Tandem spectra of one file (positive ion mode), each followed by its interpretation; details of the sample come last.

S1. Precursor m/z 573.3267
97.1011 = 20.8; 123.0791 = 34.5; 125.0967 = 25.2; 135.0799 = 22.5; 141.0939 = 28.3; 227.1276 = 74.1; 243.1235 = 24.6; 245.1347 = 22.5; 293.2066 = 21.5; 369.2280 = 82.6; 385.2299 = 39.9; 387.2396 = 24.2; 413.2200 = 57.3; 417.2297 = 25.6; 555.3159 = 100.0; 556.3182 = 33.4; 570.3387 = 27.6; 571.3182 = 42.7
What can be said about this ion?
Mass differences fit H2O to 555.3159. Fragments with one fitting formula: 135.0799 C9H11O+, 97.1011 C7H13+. No formula scored well. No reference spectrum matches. Observed at 4.9 min.

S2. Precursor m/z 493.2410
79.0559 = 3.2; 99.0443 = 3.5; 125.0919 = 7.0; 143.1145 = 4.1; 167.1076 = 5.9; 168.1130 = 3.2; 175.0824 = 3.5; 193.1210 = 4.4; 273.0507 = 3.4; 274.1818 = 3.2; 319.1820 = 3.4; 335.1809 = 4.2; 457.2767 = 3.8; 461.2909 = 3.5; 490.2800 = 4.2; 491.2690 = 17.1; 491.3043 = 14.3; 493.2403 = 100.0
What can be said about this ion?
Tentative composition C24H38NaO9+. This ion alone may not settle the call. Observed at 4.6 min.

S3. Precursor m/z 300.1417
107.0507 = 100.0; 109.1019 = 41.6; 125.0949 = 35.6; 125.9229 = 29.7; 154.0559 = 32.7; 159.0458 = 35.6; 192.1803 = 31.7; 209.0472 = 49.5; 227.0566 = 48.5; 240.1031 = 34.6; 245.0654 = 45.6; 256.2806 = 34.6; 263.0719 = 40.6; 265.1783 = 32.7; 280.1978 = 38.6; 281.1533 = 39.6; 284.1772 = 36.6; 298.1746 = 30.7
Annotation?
No formula scored well. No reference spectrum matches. Observed at 4.8 min.

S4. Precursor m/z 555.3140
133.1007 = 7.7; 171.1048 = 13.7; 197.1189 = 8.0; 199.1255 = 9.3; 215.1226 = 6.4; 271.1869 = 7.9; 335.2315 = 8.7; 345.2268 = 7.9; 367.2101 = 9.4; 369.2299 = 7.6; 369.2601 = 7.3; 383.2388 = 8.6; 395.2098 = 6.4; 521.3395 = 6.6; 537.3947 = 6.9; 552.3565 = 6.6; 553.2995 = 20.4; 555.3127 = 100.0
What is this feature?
Tentative composition C27H48NaO10+. This ion alone may not settle the call. Observed at 4.7 min.

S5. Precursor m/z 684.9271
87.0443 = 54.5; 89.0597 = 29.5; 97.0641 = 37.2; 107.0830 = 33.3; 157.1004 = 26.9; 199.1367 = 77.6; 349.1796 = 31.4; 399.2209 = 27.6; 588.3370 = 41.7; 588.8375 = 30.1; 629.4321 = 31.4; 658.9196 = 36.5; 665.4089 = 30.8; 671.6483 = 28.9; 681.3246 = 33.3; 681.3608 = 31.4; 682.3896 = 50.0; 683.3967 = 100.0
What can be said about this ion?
Fragments with one fitting formula: 157.1004 C12H13+, 89.0597 C4H9O2+, 87.0443 C4H7O2+. Often a marker: 89.0597 (polyethylene glycol unit); isomers are possible. No formula scored well. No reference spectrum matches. Observed at 4.5 min.

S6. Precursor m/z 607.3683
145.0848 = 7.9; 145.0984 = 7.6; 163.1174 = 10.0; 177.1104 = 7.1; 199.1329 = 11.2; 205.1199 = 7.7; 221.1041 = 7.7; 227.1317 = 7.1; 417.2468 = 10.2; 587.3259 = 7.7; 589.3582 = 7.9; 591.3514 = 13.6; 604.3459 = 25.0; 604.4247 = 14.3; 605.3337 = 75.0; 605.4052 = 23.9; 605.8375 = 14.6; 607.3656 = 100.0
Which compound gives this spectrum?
Tentative composition C28H56NaO12+. This ion alone may not settle the call. Observed at 4.9 min.

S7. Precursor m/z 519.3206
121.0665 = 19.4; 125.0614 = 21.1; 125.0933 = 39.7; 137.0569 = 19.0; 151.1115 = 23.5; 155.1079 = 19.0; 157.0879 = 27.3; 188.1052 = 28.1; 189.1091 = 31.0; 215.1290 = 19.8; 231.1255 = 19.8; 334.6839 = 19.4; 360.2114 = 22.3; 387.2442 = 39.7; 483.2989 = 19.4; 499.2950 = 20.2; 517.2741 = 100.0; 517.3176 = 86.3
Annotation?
Mass differences fit 2 H2O to 483.2989. Fragments with one fitting formula: 151.1115 C10H15O+. No formula scored well. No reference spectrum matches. Observed at 4.5 min.

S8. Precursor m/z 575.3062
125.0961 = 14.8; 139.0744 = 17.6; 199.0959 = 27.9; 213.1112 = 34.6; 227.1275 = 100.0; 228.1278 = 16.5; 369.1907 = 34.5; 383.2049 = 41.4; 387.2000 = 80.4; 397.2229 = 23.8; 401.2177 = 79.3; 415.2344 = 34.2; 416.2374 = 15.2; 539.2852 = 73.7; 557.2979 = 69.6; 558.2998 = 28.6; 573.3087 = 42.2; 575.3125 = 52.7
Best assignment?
Mass differences fit 2 H2O to 539.2852. Fragments with one fitting formula: 125.0961 C8H13O+. Formula candidates: C29H43N4O8+ (87% of fragment height). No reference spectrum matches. Observed at 4.7 min.

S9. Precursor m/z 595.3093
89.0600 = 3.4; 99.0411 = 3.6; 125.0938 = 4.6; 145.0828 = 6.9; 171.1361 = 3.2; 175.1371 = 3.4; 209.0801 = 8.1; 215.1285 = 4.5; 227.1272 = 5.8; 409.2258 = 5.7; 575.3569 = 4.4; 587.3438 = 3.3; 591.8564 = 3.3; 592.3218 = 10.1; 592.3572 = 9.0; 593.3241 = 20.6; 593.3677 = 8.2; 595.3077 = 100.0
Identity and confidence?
Tentative composition C29H48NaO11+. This ion alone may not settle the call. Observed at 4.9 min.

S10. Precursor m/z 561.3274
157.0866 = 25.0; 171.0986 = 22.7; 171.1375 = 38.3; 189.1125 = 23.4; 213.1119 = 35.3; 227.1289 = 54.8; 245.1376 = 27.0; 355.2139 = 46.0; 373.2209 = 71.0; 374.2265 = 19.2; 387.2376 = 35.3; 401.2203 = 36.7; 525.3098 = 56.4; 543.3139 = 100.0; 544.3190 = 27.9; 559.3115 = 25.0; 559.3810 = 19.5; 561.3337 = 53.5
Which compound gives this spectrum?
Mass differences fit H2O to 543.3139. Fragments with one fitting formula: 171.1375 C10H19O2+. No formula scored well. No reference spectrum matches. Observed at 4.8 min.

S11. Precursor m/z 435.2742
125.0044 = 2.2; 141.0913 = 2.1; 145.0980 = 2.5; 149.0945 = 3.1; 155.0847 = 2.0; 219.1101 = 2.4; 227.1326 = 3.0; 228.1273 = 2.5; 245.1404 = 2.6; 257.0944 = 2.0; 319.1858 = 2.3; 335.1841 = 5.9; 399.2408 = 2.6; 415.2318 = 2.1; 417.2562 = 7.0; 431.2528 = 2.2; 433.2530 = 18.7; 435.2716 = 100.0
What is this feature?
Tentative composition C25H39O6+. A better scan would help confirm this. Observed at 4.5 min.

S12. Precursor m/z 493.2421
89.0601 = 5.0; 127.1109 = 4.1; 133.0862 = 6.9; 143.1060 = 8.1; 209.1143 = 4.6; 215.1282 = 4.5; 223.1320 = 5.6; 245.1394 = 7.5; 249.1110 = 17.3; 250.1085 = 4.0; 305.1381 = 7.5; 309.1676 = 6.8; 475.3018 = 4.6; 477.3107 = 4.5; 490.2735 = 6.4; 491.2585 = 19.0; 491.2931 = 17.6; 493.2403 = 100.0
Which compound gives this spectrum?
Fragments with one fitting formula: 133.0862 C6H13O3+, 89.0601 C4H9O2+. Often a marker: 133.0862 (polyethylene glycol unit), 89.0601 (polyethylene glycol unit); isomers are possible. No formula scored well. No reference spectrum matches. Observed at 4.5 min.

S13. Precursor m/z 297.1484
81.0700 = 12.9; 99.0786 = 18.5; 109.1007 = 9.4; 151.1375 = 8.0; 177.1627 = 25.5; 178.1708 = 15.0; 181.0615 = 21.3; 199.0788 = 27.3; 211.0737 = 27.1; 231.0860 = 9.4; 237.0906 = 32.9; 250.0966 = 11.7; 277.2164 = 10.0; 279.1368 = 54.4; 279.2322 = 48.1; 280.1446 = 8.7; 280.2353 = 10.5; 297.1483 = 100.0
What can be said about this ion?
Ion C19H21O3+, likely [M+H]+ of C19H20O3; structure open. Observed at 4.7 min.

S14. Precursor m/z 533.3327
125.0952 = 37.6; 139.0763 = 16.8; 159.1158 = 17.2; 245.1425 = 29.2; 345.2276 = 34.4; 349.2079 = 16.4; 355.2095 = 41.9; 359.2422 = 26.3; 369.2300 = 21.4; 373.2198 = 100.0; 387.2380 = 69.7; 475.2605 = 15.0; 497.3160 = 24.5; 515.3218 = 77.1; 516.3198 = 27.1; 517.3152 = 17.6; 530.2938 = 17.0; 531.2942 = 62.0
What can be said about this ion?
Ion C27H49O10+, likely [M+H]+ of C27H48O10; structure open. (p = 0.77). Observed at 4.7 min.
Peaks: 125.0952 = C8H13O+; 159.1158 = C12H15+; 345.2276 = C18H33O6+ loss of C9H16O4; 355.2095 = C19H31O6+ loss of C8H18O4; 359.2422 = C19H35O6+ loss of C8H14O4; 373.2198 = C19H33O7+ loss of C8H16O3; 387.2380 = C20H35O7+ loss of C7H14O3; 515.3218 = C27H47O9+ loss of H2O

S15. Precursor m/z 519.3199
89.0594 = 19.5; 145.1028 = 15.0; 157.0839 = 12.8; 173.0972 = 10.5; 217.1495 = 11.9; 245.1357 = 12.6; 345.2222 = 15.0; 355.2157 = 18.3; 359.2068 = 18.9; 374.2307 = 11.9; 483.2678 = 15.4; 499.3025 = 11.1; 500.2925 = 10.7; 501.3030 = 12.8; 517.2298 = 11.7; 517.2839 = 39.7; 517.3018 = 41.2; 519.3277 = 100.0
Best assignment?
Fragments with one fitting formula: 89.0594 C4H9O2+. Often a marker: 89.0594 (polyethylene glycol unit); isomers are possible. No formula scored well. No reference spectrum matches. Observed at 4.5 min.

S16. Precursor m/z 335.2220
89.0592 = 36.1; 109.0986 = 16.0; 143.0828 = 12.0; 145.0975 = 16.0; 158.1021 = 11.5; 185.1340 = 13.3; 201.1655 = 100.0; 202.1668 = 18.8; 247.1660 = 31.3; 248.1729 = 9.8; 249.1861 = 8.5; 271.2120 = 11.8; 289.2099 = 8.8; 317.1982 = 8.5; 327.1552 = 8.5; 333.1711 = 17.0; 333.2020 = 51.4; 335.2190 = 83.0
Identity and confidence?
Tentative composition C20H31O4+. Observed at 4.9 min.

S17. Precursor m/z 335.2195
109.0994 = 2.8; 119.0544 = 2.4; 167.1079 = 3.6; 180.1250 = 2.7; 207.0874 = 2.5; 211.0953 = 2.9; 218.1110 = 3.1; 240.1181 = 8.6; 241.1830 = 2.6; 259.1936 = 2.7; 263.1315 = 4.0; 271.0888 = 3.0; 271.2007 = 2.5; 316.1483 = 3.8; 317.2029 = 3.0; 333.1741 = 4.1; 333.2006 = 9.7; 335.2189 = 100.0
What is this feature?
Tentative composition C18H32NaO4+. A better scan would help confirm this. Observed at 4.5 min.

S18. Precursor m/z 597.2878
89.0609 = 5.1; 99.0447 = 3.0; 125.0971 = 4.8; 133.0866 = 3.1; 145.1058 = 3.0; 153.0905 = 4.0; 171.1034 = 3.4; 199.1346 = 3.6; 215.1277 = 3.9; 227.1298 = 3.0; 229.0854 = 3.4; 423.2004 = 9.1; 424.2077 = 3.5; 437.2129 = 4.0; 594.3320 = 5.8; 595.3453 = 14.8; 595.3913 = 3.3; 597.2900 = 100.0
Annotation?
Tentative composition C28H46NaO12+. A better scan would help confirm this. Observed at 4.7 min.

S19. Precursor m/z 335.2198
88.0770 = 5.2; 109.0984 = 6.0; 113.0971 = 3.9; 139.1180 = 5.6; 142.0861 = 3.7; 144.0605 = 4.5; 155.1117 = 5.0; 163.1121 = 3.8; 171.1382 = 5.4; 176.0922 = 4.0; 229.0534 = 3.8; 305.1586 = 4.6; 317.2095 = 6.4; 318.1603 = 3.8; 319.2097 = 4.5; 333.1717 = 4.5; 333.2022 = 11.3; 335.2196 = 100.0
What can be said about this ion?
Tentative composition C18H32NaO4+. Observed at 4.7 min.

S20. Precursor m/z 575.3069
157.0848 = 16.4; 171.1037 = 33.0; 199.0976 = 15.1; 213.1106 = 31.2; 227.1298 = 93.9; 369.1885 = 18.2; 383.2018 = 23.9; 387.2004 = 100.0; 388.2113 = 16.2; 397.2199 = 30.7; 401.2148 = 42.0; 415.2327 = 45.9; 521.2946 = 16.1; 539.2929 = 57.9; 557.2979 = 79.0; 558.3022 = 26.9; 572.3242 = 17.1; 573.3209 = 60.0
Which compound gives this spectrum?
Tentative composition C28H47O12+. A better scan would help confirm this. Observed at 4.7 min.

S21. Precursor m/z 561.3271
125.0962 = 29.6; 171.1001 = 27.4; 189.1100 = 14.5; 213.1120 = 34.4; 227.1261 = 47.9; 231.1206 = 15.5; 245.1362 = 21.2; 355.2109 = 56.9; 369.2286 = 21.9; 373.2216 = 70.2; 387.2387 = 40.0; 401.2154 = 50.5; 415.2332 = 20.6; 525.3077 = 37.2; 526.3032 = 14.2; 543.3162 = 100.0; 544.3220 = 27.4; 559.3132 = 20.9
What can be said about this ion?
Tentative composition C28H49O11+. Observed at 4.8 min.
Peaks: 125.0962 = C8H13O+; 213.1120 = C11H17O4+; 355.2109 = C19H31O6+; 373.2216 = C19H33O7+ loss of C9H16O4; 401.2154 = C20H33O8+ loss of C8H16O3; 415.2332 = C21H35O8+ loss of C7H14O3; 543.3162 = C28H47O10+ loss of H2O

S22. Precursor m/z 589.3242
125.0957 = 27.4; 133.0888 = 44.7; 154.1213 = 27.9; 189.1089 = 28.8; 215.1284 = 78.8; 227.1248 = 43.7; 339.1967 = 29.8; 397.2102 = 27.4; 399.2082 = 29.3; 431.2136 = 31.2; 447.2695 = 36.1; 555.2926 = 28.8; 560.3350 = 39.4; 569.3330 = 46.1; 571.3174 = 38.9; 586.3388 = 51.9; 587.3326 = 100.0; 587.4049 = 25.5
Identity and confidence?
Fragments with one fitting formula: 125.0957 C8H13O+. No formula scored well. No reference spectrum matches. Observed at 4.6 min.

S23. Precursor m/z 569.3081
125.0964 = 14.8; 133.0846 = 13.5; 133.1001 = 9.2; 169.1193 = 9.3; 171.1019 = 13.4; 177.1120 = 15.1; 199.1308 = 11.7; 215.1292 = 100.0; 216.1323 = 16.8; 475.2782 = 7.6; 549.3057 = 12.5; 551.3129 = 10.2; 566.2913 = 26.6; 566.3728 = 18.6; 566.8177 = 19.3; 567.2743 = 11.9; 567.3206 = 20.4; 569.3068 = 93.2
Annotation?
Fragments with one fitting formula: 171.1019 C9H15O3+, 133.1001 C10H13+, 125.0964 C8H13O+. No formula scored well. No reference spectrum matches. Observed at 4.6 min.

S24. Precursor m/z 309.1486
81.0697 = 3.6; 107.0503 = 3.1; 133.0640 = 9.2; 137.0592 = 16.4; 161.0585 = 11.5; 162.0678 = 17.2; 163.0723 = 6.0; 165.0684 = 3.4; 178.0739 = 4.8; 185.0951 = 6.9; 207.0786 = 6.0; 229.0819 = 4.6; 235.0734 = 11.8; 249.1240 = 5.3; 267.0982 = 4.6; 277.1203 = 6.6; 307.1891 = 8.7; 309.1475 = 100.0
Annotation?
Composition C20H21O3+; not identified further. A better scan would help confirm this. Observed at 4.6 min.

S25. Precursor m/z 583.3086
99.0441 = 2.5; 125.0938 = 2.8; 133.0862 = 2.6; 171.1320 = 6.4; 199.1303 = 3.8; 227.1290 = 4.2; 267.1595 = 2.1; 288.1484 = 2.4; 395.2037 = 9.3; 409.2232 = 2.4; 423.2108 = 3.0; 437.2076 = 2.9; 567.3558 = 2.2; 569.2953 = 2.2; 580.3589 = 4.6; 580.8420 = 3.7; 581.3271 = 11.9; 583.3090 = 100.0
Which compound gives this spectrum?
Composition C28H48NaO11+; not identified further. This ion alone may not settle the call. Observed at 4.8 min.
